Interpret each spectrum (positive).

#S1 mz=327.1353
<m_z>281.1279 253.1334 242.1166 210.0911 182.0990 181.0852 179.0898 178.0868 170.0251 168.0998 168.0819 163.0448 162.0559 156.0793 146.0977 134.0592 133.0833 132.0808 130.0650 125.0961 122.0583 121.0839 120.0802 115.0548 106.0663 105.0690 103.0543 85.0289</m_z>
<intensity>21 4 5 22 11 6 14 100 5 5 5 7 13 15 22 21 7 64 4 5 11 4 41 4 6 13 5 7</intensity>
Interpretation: Small ions: 132.0808 C9H10N+, 125.0961 C8H13O+, 103.0543 C8H7+, 85.0289 C4H5O2+. Formula: undetermined. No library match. RT = 4.6 min

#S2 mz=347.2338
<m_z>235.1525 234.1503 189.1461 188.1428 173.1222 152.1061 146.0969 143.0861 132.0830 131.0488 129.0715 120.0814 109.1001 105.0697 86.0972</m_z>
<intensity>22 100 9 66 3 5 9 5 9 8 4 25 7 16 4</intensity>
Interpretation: C20H31N2O3+; most likely C20H30N2O3 as [M+H]+. No structure assigned. RT = 4.9 min

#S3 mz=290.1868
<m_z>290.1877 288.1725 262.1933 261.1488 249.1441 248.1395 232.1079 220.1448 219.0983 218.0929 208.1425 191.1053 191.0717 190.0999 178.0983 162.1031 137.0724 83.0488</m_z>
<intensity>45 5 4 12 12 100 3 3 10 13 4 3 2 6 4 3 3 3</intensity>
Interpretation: Precursor loses C3H6 to 248.1395. Formula candidates: C16H24N3O2+ (score 0.24, explains 48%). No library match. RT = 4.9 min

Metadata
Source given for the study: food metagenome
Acquired on: maXis
Preparation in this study: Foods extracted in ethanol; C18 reversed-phase UHPLC on a Bruker maXis Impact, positive polarity LC-MS/MS.
Dose: 1x dilution
Extract: ethanol
Method: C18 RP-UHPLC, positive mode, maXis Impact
Material: food
Project: FOOD Project - Plate 1
